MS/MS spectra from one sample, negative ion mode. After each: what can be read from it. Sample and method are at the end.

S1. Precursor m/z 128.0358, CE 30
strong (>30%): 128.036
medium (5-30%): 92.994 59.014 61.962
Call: Best ion formula, uncertain: C5H6NO3-. RT 4.5 min.

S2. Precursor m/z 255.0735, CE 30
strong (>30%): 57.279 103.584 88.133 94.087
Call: Best ion formula, uncertain: C8H15O9-. This ion alone may not settle the call. Some main peaks are unassigned, so the spectrum may be mixed. RT 4.5 min.

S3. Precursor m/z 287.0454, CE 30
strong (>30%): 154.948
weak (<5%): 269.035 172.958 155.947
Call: Reads as inorganic or metal-containing ion. Estimated probability 0.80. RT 4.5 min.

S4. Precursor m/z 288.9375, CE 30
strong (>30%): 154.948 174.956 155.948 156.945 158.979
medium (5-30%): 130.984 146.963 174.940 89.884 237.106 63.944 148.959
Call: Reads as inorganic or metal-containing ion. Estimated probability 0.80. RT 4.5 min.

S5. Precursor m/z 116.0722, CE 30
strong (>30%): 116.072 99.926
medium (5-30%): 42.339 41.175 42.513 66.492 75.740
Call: Composition C5H10NO2-; not identified further. This scan alone may not settle the call. RT 4.4 min.

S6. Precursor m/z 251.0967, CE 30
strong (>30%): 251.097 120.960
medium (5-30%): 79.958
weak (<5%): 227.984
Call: Tentatively 2-octoxy-2-oxoethanesulfonic acid, CCCCCCCCOC(=O)CS(=O)(=O)O (C10H20O5S, [M-H]-). Class: Organic sulfonic acids and derivatives. Estimated probability 0.50. RT 4.5 min.
Chance of each structure for C10H20O5S [M-H]-: 2-octoxy-2-oxoethanesulfonic acid, CCCCCCCCOC(=O)CS(=O)(=O)O 0.50; 2-(6-methylheptoxy)-2-oxoethanesulfonic acid, CC(C)CCCCCOC(=O)CS(=O)(=O)O 0.15; 2-(3-ethyl-4-methylpentoxy)-2-oxoethanesulfonic acid, CCC(CCOC(=O)CS(=O)(=O)O)C(C)C 0.05; none of these 0.30

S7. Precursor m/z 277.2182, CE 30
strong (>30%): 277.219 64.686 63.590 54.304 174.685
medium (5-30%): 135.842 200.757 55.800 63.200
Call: Composition C18H29O2-; not identified further. This scan alone may not settle the call. Some main peaks are unassigned, so the spectrum may be mixed. RT 4.5 min.

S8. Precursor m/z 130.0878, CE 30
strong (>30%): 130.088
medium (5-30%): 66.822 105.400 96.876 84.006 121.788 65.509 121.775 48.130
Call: Composition C6H12NO2-; not identified further. This scan alone may not settle the call. RT 4.4 min.

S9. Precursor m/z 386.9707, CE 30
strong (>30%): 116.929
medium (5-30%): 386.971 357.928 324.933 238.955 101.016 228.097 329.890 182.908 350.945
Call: Reads as inorganic or metal-containing ion. This scan alone may not settle the call. Estimated probability 0.78. RT 4.4 min.

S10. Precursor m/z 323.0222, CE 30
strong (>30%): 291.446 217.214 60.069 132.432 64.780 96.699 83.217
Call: Reads as inorganic or metal-containing ion. This scan alone may not settle the call. Estimated probability 0.78. RT 4.4 min.

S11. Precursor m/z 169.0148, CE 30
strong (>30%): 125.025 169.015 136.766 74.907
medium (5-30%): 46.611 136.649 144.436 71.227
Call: Neutral losses: CO2 to 125.025. Composition C7H5O5-; not identified further. RT 4.4 min.

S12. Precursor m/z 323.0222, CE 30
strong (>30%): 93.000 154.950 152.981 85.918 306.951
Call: Reads as inorganic or metal-containing ion. Estimated probability 0.65. RT 4.5 min.

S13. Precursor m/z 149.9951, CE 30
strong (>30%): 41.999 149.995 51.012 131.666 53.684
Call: Composition C5N3O3-; not identified further. This scan alone may not settle the call. RT 4.4 min.

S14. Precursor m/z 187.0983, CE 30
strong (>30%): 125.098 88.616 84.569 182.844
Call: Composition C9H15O4-; not identified further. This scan alone may not settle the call. Some main peaks are unassigned, so the spectrum may be mixed. The spectrum may be mixed. RT 4.5 min.

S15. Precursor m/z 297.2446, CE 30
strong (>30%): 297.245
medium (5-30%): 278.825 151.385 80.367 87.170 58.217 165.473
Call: Composition C18H33O3-; not identified further. This scan alone may not settle the call. Some main peaks are unassigned, so the spectrum may be mixed. RT 4.4 min.

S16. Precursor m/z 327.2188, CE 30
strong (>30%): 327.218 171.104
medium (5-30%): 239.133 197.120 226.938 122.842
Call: Fragments: 197.120 C11H17O3-, 171.104 C9H15O3-. Ion C18H31O5-, likely [M-H]- of C18H32O5; structure open. Estimated probability 0.76. RT 4.4 min.

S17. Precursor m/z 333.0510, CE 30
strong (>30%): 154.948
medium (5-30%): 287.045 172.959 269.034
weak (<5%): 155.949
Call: Reads as inorganic or metal-containing ion. Estimated probability 0.80. RT 4.4 min.

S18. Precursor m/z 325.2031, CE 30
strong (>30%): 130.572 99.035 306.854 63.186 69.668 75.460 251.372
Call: Composition C18H29O5-; not identified further. This scan alone may not settle the call. Some main peaks are unassigned, so the spectrum may be mixed. The spectrum may be mixed. RT 4.5 min.

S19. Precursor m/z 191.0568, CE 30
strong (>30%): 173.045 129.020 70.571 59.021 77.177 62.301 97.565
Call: Composition C7H11O6-; not identified further. Some main peaks are unassigned, so the spectrum may be mixed. RT 4.4 min.

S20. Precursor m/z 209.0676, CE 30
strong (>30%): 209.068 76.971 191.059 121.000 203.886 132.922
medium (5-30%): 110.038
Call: Best ion formula, uncertain: C7H13O7-. This scan alone may not settle the call. RT 4.4 min.

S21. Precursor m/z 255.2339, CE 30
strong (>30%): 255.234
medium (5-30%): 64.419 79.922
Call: Best ion formula, uncertain: C16H31O2-. This scan alone may not settle the call. The spectrum may be mixed. RT 4.5 min.

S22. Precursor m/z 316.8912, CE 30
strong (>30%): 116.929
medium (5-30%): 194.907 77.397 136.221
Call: Reads as inorganic or metal-containing ion. Estimated probability 0.80. RT 4.5 min.

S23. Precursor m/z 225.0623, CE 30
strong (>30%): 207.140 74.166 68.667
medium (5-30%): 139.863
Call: Composition C7H13O8-; not identified further. This scan alone may not settle the call. Some main peaks are unassigned, so the spectrum may be mixed. RT 4.5 min.

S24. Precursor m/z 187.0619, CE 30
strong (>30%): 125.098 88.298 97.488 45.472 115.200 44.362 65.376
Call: Best ion formula, uncertain: C8H11O5-. This scan alone may not settle the call. Some main peaks are unassigned, so the spectrum may be mixed. The spectrum may be mixed. RT 4.4 min.

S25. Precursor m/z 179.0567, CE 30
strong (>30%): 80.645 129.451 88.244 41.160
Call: Composition C6H11O6-; not identified further. This scan alone may not settle the call. Some main peaks are unassigned, so the spectrum may be mixed. RT 4.4 min.

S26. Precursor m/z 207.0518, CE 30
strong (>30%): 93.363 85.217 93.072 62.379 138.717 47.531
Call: Composition C7H11O7-; not identified further. This scan alone may not settle the call. Some main peaks are unassigned, so the spectrum may be mixed. RT 4.5 min.

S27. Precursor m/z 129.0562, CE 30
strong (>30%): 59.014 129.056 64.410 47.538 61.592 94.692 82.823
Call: Composition C6H9O3-; not identified further. This scan alone may not settle the call. RT 4.5 min.

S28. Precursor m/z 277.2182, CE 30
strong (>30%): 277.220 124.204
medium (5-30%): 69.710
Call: Best ion formula, uncertain: C18H29O2-. This scan alone may not settle the call. RT 4.4 min.

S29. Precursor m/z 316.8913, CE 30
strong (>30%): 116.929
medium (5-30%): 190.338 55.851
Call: Reads as inorganic or metal-containing ion. This scan alone may not settle the call. Estimated probability 0.78. RT 4.4 min.

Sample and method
MS platform: Thermo Orbitrap Exploris 120
Study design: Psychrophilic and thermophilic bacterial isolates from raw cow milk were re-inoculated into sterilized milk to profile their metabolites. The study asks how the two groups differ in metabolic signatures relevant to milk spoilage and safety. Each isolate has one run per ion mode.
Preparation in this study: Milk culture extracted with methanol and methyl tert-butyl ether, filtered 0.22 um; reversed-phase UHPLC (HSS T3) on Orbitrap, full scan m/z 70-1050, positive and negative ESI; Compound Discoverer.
Treatment: thermophilic isolate inoculated, 55 C for 48 hours
Material: sterilized milk culture
Strain: isolate DR1
Group: thermophile
Method: negative ion mode
Dataset: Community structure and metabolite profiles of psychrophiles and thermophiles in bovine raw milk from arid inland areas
